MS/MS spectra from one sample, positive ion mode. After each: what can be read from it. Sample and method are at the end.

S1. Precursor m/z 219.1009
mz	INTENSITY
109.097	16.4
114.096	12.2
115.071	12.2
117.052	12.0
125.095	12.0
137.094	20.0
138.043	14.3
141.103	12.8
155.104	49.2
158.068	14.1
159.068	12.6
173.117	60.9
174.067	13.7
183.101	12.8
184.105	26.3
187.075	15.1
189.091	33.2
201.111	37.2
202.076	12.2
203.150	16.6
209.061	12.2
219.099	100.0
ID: By mass alone: 141.103 C7H13N2O+. RT 171 s.

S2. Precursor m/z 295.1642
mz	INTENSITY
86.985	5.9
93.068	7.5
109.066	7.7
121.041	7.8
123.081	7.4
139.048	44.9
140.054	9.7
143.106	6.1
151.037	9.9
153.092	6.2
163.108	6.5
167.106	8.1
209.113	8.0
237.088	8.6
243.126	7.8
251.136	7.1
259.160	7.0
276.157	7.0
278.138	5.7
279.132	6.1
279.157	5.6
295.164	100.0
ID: Unassigned. RT 175 s.

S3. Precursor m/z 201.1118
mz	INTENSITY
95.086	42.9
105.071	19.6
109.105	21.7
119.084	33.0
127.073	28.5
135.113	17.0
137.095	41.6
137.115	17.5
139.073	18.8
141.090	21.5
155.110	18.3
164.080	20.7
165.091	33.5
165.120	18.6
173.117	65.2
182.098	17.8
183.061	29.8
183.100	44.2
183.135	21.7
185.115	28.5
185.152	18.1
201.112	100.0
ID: The ion is C10H17O4+. Some main peaks are unassigned, so the spectrum may be mixed. RT 175 s.

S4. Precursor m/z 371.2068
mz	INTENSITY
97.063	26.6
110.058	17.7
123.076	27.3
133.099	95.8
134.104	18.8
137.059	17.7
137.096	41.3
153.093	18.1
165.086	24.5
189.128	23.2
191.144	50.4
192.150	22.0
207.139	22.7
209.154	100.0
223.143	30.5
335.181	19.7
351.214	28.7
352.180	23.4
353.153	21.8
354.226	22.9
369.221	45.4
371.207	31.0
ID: Tentative composition C19H31O7+. Some main peaks are unassigned, so the spectrum may be mixed. RT 177 s.

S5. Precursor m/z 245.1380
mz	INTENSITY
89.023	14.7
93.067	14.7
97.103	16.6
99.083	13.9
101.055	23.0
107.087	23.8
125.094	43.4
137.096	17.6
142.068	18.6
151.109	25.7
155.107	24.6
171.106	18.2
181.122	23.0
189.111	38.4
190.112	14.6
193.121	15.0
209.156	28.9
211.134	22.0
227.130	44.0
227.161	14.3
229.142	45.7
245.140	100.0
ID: Losses from the precursor: CH2O2 + H2O to 181.122. By mass alone: 155.107 C9H15O2+, 137.096 C9H13O+, 89.023 C3H5O3+. RT 180 s.

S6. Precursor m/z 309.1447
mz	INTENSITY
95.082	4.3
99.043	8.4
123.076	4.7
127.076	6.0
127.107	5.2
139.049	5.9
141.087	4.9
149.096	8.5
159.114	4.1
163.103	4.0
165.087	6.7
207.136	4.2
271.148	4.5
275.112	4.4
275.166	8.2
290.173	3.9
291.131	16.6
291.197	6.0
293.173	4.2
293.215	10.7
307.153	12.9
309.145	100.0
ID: Tentative composition C15H21N2O5+. A better scan would help confirm this. RT 182 s.

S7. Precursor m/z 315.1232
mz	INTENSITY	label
99.042	7.2
105.031	17.7
106.037	4.7
125.095	3.5
127.110	3.1
137.094	5.6
149.059	100.0	C9H9O2+
149.092	3.5
150.061	18.2
151.038	6.3	C8H7O3+
169.085	8.4	C9H13O3+
183.102	5.4	C10H15O3+
209.115	6.0
237.113	4.0
263.129	6.6
279.159	3.2
281.136	4.9
282.133	3.4
283.154	3.3
295.156	4.3
295.182	3.3
296.188	3.5
ID: C18H19O5+; most likely C18H18O5 as [M+H]+. No structure assigned. RT 184 s.
Ranked candidates for C18H18O5 [M+H]+: 31% Diethylene glycol dibenzoate, O=C(OCCOCCOC(=O)c1ccccc1)c1ccccc1; 69% not listed

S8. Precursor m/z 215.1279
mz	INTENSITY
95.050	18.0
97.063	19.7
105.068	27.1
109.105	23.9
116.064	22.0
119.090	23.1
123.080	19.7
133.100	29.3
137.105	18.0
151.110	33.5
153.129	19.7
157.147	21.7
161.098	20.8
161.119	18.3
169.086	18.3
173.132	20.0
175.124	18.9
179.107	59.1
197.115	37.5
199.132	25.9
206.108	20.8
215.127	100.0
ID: Tentative composition C11H19O4+. Some main peaks are unassigned, so the spectrum may be mixed. RT 187 s.

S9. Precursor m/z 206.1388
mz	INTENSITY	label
78.055	3.9
97.099	5.9
99.079	7.6	C6H11O+
107.082	3.5
111.044	3.6
121.060	4.5
125.097	11.4	C8H13O+ loss of CH7NO3
127.042	3.8
130.041	4.0
143.109	5.7
145.064	3.6
147.077	4.4
149.096	11.3
153.091	4.2	C9H13O2+ loss of 2 H2O + NH3
160.104	3.5
163.113	5.7
171.099	52.0
173.060	5.3
189.111	100.0	C9H17O4+ loss of NH3
190.089	3.5
190.117	13.5
193.069	4.7
ID: The ion is C9H20NO4+. A better scan would help confirm this. RT 191 s.

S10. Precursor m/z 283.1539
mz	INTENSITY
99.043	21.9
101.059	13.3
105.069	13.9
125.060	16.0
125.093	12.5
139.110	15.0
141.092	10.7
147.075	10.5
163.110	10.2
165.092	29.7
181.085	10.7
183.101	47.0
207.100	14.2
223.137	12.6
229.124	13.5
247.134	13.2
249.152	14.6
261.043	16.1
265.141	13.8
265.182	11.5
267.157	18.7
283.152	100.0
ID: C15H23O5+; most likely C15H22O5 as [M+H]+. No structure assigned. RT 191 s.

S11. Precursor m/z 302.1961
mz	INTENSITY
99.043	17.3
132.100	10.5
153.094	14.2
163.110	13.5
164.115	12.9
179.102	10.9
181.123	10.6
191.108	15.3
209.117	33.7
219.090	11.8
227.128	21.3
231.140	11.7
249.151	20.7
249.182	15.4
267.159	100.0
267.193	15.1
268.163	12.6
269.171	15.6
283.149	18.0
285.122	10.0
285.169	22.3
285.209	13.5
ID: The ion is C15H28NO5+. RT 195 s.

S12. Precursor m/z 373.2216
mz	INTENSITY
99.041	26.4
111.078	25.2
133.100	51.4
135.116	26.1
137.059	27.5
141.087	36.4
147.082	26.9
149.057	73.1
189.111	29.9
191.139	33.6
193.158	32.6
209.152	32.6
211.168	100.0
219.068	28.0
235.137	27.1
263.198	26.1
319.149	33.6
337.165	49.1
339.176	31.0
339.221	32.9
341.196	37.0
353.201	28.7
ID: The ion is C19H33O7+. A better scan would help confirm this. Some main peaks are unassigned, so the spectrum may be mixed. RT 195 s.

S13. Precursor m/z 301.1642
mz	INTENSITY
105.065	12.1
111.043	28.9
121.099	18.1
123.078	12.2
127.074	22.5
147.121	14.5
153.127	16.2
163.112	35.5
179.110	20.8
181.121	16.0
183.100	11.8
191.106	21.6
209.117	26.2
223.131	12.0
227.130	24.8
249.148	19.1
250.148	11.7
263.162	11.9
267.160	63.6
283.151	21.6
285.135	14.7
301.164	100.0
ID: Tentative composition C15H25O6+. Another ion of the same compound would help confirm this. RT 196 s.

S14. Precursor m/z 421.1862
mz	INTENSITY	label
105.033	13.5	C7H5O+
139.074	5.3	C8H11O2+
141.093	5.6
149.059	100.0	C9H9O2+
150.063	8.7
159.112	5.5
167.068	8.4
206.089	5.1
211.096	45.2	C11H15O4+
212.101	7.8
213.109	7.2
223.132	5.8	C13H19O3+
229.145	5.7
233.079	14.5	C13H13O4+
259.093	5.6
351.195	5.1
385.222	5.3
401.172	6.1
403.200	6.5
403.249	5.1
405.226	5.8
421.185	17.5	precursor
ID: Tentative composition C22H29O8+. RT 202 s.

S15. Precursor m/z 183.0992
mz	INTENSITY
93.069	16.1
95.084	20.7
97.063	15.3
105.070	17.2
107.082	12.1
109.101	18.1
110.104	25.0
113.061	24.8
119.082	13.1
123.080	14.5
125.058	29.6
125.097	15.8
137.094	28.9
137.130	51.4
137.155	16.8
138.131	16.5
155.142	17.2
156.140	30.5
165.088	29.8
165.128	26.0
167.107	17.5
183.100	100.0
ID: Losses from the precursor: H2O to 165.088, CH2O2 + H2O to 119.082. By mass alone: 93.069 C7H9+. RT 203 s.

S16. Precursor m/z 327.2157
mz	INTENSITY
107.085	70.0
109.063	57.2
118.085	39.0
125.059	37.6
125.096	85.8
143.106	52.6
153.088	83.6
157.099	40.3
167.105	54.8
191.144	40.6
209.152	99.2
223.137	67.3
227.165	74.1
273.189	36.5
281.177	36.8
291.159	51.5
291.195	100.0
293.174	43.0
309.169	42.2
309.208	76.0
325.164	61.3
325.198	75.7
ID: Tentative composition C18H31O5+. A better scan would help confirm this. RT 203 s.

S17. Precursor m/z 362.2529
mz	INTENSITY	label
105.032	14.4	C7H5O+
109.063	13.4
109.098	18.7
125.094	18.0
137.095	22.2	C9H13O+
155.105	11.7	C9H15O2+
163.075	100.0	C10H11O2+
167.104	27.1
181.084	18.4
189.110	12.1	C9H17O4+
191.106	12.4	C12H15O2+
245.137	16.4	C12H21O5+
291.193	26.3	C18H27O3+ loss of H9NO3
307.188	13.9
309.206	43.8	C18H29O4+ loss of 2 H2O + NH3
310.205	21.3
317.137	12.0
326.227	18.8
327.182	13.8
327.216	34.4	C18H31O5+ loss of H2O + NH3
328.222	15.8
343.224	11.9
ID: Tentative composition C18H36NO6+. Another ion of the same compound would help confirm this. RT 205 s.

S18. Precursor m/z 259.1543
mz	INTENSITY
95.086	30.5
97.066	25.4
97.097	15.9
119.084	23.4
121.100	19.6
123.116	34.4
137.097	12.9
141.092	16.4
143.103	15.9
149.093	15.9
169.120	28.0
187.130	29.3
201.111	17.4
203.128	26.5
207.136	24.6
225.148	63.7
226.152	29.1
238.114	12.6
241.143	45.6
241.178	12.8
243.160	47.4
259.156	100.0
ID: Losses from the precursor: H2O to 241.143. Tentative formulas, best first: C13H23O5+ (score 0.89, explains 46%). The first would be C13H22O5 as [M+H]+. If C13H23O5+: main product ions: 241.143 C13H21O4+, 203.128 C10H19O4+, 201.111 C10H17O4+, 123.116 C9H15+, 121.100 C9H13+, 95.086 C7H11+. RT 206 s.

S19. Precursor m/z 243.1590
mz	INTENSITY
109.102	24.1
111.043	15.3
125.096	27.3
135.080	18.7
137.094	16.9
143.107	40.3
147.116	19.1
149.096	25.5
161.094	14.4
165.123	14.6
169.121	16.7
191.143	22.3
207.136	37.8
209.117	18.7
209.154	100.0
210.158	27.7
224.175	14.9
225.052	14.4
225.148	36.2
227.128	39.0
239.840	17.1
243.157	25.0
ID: Tentative composition C13H23O4+. RT 206 s.

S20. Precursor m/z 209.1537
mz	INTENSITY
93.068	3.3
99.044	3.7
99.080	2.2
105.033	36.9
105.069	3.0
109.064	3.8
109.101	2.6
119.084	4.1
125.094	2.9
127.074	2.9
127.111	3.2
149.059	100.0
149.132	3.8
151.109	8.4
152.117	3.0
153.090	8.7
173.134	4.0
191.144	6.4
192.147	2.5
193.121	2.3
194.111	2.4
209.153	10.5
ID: The ion is C13H21O2+. Some main peaks are unassigned, so the spectrum may be mixed. RT 207 s.

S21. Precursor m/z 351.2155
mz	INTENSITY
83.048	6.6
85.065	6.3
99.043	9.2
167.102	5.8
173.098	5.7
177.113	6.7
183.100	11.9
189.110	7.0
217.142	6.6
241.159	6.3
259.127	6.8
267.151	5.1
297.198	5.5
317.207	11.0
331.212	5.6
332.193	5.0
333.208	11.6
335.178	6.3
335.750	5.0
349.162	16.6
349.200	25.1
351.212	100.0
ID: By mass alone: 85.065 C5H9O+. RT 213 s.

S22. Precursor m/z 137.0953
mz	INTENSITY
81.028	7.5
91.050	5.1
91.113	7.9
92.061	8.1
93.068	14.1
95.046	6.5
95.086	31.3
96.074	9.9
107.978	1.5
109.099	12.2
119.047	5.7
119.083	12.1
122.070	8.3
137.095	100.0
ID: The ion is C9H13O+. A better scan would help confirm this. RT 218 s.

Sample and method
Species: Homo sapiens
Instrument: maXis
Preparation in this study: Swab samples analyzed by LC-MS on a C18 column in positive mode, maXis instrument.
This injection: material: skin swab, hand; method: C18 column, positive mode, maXis
Project: Surferbiome London
Keywords: surferbiome, american gut
